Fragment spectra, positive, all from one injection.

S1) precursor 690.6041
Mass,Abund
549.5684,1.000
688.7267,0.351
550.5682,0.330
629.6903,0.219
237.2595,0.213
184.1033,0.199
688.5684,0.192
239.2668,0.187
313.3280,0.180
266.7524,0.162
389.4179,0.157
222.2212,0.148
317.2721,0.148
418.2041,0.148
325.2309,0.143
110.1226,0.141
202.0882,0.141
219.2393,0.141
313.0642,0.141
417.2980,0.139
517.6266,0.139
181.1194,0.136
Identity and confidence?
Tentative composition C43H80NO5+. Some main peaks are unassigned, so the spectrum may be mixed. Elutes at 9.9 min.

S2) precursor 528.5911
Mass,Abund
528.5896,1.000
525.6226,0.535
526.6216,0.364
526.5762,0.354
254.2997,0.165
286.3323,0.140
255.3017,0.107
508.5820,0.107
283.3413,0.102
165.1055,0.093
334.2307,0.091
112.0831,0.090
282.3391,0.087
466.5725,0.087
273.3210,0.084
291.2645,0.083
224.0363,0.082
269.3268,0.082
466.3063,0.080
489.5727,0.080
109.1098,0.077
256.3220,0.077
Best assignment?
Losses from the precursor: HF to 508.5820. Elutes at 11.6 min.

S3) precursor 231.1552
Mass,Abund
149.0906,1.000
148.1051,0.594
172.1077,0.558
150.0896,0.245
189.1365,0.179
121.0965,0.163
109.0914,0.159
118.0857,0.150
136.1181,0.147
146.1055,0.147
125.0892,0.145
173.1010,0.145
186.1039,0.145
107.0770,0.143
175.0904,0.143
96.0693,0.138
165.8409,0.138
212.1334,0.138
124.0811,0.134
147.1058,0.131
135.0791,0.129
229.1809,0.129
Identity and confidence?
Unknown. Elutes at 13.1 min.

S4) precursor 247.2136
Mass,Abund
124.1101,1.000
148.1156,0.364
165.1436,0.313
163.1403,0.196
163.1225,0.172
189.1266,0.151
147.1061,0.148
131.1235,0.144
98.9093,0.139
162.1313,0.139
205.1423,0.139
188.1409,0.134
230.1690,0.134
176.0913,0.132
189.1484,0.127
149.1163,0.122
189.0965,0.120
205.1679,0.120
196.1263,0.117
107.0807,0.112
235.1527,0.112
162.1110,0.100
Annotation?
Possibly a dimer of the ion at 124.1101. Losses from the precursor: C3H9N to 188.1409. Low-mass fragments fit 107.0807 C3H11N2O2+. Elutes at 13.2 min.

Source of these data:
Organism listed for the study: Pseudomonas aeruginosa group
MS platform: maXis
Run details: material: sputum culture in artificial CF medium; setting: pH 8
Dataset: WinCF pH Experiments
Tags: cystic fibrosis
